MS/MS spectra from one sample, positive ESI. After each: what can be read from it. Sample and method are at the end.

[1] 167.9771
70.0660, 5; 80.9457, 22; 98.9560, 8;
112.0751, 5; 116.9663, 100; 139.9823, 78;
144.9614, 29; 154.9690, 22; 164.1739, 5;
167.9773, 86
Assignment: Likely inorganic or metal-containing ion. Estimated probability 0.80. Eluted at 0.4 min.

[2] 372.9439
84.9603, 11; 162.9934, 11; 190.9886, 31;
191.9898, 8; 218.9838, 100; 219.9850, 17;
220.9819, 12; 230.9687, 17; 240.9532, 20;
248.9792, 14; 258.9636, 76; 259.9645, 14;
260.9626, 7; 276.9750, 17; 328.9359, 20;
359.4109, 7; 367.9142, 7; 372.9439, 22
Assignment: Likely inorganic or metal-containing ion. Estimated probability 0.80. Eluted at 0.6 min.

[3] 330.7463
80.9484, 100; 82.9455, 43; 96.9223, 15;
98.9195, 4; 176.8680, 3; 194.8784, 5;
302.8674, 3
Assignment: Likely inorganic or metal-containing ion. Estimated probability 0.80. Eluted at 0.7 min.

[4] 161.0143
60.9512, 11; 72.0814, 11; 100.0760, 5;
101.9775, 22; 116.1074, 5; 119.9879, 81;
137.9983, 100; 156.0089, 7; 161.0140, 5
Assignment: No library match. Formula: undetermined. Eluted at 0.7 min.

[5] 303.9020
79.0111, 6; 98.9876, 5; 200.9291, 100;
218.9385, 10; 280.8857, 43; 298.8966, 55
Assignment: Likely inorganic or metal-containing ion. Estimated probability 0.80. Eluted at 0.7 min.

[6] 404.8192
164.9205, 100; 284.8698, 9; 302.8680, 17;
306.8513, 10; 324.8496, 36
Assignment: Likely inorganic or metal-containing ion. Estimated probability 0.80. Eluted at 0.8 min.

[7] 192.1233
60.0451, 16 <C2H6NO+>; 71.0496, 10 <C4H7O+>; 74.0607, 100 <C3H8NO+>;
84.0449, 16 <C4H6NO+>; 86.0603, 10 <C4H8NO+>; 98.0605, 22 <C5H8NO+ (loss of C3H10O3)>;
99.0446, 43 <C5H7O2+ (loss of C3H11NO2)>; 100.0759, 11 <C5H10NO+ (loss of C3H8O3)>; 101.0837, 14;
104.0707, 8 <C4H10NO2+ (loss of C4H8O2)>; 113.0595, 10 <C6H9O2+ (loss of C2H9NO2)>; 118.0865, 95 <C5H12NO2+ (loss of C3H6O2)>;
142.0864, 14 <C7H12NO2+ (loss of CH6O2)>; 143.0704, 8 <C7H11O3+ (loss of CH7NO)>; 146.0963, 10;
160.0970, 57 <C7H14NO3+ (loss of CH4O)>; 174.0912, 19; 192.1208, 40
Assignment: Likely formula C8H17NO4 ([M+H]+, ion C8H18NO4+). Estimated probability 0.87. Eluted at 0.8 min.

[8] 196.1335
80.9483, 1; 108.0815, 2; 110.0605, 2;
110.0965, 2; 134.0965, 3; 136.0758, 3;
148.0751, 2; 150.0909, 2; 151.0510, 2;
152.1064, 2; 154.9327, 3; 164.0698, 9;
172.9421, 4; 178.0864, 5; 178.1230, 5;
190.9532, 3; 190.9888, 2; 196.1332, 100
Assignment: Composition C11H18NO2+; not identified further. This scan alone may not settle the call. Eluted at 0.9 min.

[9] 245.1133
74.0605, 10 <C3H8NO+>; 74.0972, 12 <C4H12N+>; 83.0858, 8 <C6H11+>;
88.0760, 5 <C4H10NO+>; 99.0441, 5 <C5H7O2+>; 100.1124, 100 <C6H14N+>;
102.0551, 5 <C4H8NO2+>; 111.0441, 6 <C6H7O2+>; 117.1387, 8;
128.0195, 6; 144.0656, 32 <C6H10NO3+>; 168.0657, 5 <C8H10NO3+ (loss of C2H7NO2)>;
185.0919, 9 <C8H13N2O3+ (loss of C2H4O2)>; 198.9257, 8; 203.1026, 24 <C8H15N2O4+ (loss of C2H2O)>;
209.1654, 12; 216.9349, 6; 227.1757, 10
Assignment: Best ion formula, uncertain: C10H17N2O5+. Estimated probability 0.56. Eluted at 1.2 min.

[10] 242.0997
87.0444, 43 <C4H7O2+>; 95.0499, 25 <C6H7O+>; 96.0815, 29 <C6H10N+>;
98.0604, 29 <C5H8NO+>; 110.0966, 23 <C7H12N+>; 133.0648, 26 <C9H9O+>;
150.0919, 29 <C9H12NO+ (loss of H5NaO4)>; 152.0709, 26 <C8H10NO2+ (loss of CH7NaO3)>; 154.0859, 25 <C8H12NO2+ (loss of CH5NaO3)>;
164.0708, 26 <C9H10NO2+ (loss of H7NaO3)>; 178.0860, 36; 182.1177, 46;
182.1549, 25; 196.0961, 25; 196.1329, 43;
210.1484, 33; 224.1649, 80; 242.0962, 100
Assignment: Likely formula C9H17NO5 ([M+Na]+, ion C9H17NNaO5+). Class: Organooxygen compounds. This ion alone may not settle the call. Estimated probability 0.91. Eluted at 1.4 min.

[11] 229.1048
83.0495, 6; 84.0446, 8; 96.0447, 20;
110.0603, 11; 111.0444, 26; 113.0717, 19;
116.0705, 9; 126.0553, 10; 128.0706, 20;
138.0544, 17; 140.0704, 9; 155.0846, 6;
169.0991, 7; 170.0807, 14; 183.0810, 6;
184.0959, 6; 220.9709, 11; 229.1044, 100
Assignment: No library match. Formula: undetermined. Fragments with one fitting formula: 113.0717 C5H9N2O+, 110.0603 C6H8NO+, 96.0447 C5H6NO+, 84.0446 C4H6NO+. Commonly read as 84.0446 (glutamate or glutamine fragment), though other structures fit. Eluted at 1.5 min.

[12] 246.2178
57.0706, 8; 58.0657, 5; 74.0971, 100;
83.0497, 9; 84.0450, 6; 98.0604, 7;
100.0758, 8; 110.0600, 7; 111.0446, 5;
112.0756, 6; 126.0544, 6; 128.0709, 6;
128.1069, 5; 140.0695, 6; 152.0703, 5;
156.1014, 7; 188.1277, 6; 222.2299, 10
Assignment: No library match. Tentative formulas, best first: C12H28N3O2+ (score 0.23, explains 61%). Fragments with one fitting formula: 128.1069 C7H14NO+, 100.0758 C5H10NO+, 74.0971 C4H12N+, 58.0657 C3H8N+. Eluted at 1.5 min.

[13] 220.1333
85.0652, 2 <C5H9O+>; 88.0760, 5 <C4H10NO+>; 95.0497, 2 <C6H7O+>;
99.0809, 2 <C6H11O+>; 110.0600, 2 <C6H8NO+>; 112.0759, 4 <C6H10NO+>;
127.0753, 5 <C7H11O2+ (loss of C6H7N)>; 128.0704, 2 <C6H10NO2+ (loss of C7H8)>; 132.1022, 2 <C6H14NO2+ (loss of C7H4)>;
146.0810, 2; 146.0958, 2; 159.1015, 5;
174.0907, 8; 192.1011, 3; 202.0855, 7;
202.1223, 3 <C13H16NO+ (loss of H2O)>; 203.0815, 3; 220.1329, 100 <C13H18NO2+ precursor>
Assignment: Best ion formula, uncertain: C13H18NO2+. Estimated probability 0.79. Eluted at 1.5 min.

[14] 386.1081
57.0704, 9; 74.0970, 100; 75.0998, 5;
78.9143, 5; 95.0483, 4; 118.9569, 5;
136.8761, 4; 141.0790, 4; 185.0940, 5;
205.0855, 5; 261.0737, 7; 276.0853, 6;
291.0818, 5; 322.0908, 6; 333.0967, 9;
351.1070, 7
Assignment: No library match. Formula: undetermined. Fragments with one fitting formula: 74.0970 C4H12N+, 57.0704 C4H9+. Eluted at 1.8 min.

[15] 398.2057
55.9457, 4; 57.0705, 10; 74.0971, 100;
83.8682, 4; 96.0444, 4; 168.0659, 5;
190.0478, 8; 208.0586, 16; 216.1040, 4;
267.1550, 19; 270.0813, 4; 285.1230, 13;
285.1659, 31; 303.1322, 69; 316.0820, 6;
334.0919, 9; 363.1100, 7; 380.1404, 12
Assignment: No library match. Formula: undetermined. Fragments with one fitting formula: 74.0971 C4H12N+, 57.0705 C4H9+. Eluted at 2.0 min.

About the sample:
Source given for the study: environmental samples
Acquired on: Q Exactive
Method: LC-MS/MS positive mode, Q Exactive
Material: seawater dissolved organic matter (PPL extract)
Setting: CTD cast seawater
Project: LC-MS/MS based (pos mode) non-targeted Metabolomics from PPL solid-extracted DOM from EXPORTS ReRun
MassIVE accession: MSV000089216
